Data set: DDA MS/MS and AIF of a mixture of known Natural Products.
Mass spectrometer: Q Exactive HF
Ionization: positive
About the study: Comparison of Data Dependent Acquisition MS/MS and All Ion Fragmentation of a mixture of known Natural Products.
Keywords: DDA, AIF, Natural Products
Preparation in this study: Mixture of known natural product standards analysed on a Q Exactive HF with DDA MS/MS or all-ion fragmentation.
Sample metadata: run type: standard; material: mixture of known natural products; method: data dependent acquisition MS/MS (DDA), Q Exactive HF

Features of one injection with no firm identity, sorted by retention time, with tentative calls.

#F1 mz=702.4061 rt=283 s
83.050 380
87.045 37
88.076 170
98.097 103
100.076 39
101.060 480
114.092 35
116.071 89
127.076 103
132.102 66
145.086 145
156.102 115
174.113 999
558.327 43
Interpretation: Tentatively Turimycin, COC1C(O)CC(=O)OC(C)CC=CC=CC(O)C(C)CC(CC=O)C1OC1OC(C)C(OC2CC(C)(O)C(O)C(C)O2)C(N(C)C)C1O or a related isomer (C35H59NO13, [M+H]+). Estimated probability 0.53.
Fragment ions: 558.327 C28H48NO10+; 174.113 C8H16NO3+; 156.102 C8H14NO2+; 145.086 C7H13O3+; 132.102 C6H14NO2+; 127.076 C7H11O2+; 116.071 C5H10NO2+; 101.060 C5H9O2+; 98.097 C6H12N+; 88.076 C4H10NO+; 83.050 C5H7O+
Possible structures for C35H59NO13 [M+H]+ (probability): Turimycin, COC1C(O)CC(=O)OC(C)CC=CC=CC(O)C(C)CC(CC=O)C1OC1OC(C)C(OC2CC(C)(O)C(O)C(C)O2)C(N(C)C)C1O 0.46; other 0.54

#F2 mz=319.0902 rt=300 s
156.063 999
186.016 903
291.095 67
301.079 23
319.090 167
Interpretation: [M+Na]+ of C13H16N2O6; best candidate, uncertain: COC(=O)C(NC(=O)c1cccc(NC=O)c1O)C(C)O. Estimated probability 0.59.
Fragment ions: 319.090 precursor; 291.095 C12H16N2NaO5+ (CO lost); 186.016 C8H5NNaO3+; 156.063 C5H11NNaO3+
Possible structures for C13H16N2O6 [M+Na]+ (probability): COC(=O)C(NC(=O)c1cccc(NC=O)c1O)C(C)O 0.59; other 0.41

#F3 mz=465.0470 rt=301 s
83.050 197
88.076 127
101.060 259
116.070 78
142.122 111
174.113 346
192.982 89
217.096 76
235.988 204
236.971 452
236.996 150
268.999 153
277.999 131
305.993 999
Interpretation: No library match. Formula: undetermined. By mass alone: 174.113 C8H16NO3+, 142.122 C8H16NO+, 116.070 C5H10NO2+, 101.060 C5H9O2+, 88.076 C4H10NO+.

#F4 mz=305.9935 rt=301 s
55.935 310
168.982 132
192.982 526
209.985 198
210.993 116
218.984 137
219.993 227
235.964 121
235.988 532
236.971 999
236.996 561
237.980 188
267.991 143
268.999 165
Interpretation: Reads as inorganic or metal-containing ion. Estimated probability 0.80.

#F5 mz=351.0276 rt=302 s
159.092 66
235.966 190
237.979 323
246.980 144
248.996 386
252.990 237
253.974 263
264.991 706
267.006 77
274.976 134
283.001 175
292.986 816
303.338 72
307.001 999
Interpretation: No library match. Formula: undetermined.

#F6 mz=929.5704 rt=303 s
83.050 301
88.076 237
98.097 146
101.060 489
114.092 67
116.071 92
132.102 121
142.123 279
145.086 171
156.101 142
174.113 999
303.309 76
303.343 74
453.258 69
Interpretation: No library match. Formula: undetermined. By mass alone: 174.113 C8H16NO3+, 145.086 C7H13O3+, 142.123 C8H16NO+, 132.102 C6H14NO2+, 116.071 C5H10NO2+, 101.060 C5H9O2+, 98.097 C6H12N+.

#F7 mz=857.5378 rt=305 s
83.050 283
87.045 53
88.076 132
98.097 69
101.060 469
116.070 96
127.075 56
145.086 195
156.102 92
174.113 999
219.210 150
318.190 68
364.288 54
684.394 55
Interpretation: Tentatively COC1CC(=O)OC(C)CC=CC=CC(OC2CCC(N(C)C)C(C)O2)C(C)CC(CC=O)C(OC2OC(C)C(OC3CC(C)(O)C(O)C(C)O3)C(N(C)C)C2O)C1OC or a related isomer (C44H76N2O14, [M+H]+). Estimated probability 0.50.
Fragment ions: 219.210 C16H27+; 174.113 C8H16NO3+; 156.102 C8H14NO2+; 145.086 C7H13O3+; 127.075 C7H11O2+; 116.070 C5H10NO2+; 101.060 C5H9O2+; 98.097 C6H12N+; 88.076 C4H10NO+; 87.045 C4H7O2+; 83.050 C5H7O+
Possible structures (probability): COC1CC(=O)OC(C)CC=CC=CC(OC2CCC(N(C)C)C(C)O2)C(C)CC(CC=O)C(OC2OC(C)C(OC3CC(C)(O)C(O)C(C)O3)C(N(C)C)C2O)C1OC as [M+H]+ 0.41; CCC1OC(=O)CC(O)C(C)C(OC2OC(C)C(OC3CC(C)(O)C(O)C(C)O3)C(N(C)C)C2O)C(CC=O)CC(C)C(=O)C=CC(C)=CC1COC1CCCC(C)O1 as [M+NH4]+ (in silico) 0.04; other 0.55

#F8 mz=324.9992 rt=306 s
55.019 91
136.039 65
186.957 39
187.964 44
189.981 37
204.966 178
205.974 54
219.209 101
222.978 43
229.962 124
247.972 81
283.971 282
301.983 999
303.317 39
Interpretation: Reads as inorganic or metal-containing ion. Estimated probability 0.80.
